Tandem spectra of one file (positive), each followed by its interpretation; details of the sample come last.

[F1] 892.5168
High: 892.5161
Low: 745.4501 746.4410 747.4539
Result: Ion formula probably C45H71N7NaO10+. This scan alone may not settle the call. Estimated probability 0.78. RT = 404 s

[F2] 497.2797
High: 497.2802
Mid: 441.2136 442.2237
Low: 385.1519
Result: Ion formula probably C32H37N2O3+. This scan alone may not settle the call. RT = 490 s

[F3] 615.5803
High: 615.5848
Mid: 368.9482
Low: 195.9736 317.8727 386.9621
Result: Reads as inorganic or metal-containing ion. Estimated probability 0.80. RT = 712 s

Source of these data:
Source given for the study: food metagenome
Acquired on: maXis
Preparation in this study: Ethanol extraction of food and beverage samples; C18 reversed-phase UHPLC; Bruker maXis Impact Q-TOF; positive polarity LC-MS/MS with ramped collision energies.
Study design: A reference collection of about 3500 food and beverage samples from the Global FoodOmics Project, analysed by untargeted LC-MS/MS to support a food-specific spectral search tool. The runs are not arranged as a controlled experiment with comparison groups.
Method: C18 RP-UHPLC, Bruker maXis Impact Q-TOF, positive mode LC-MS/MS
Material: food and beverage
Extract: ethanol
Project: Global Foodomics dataset 3500
MassIVE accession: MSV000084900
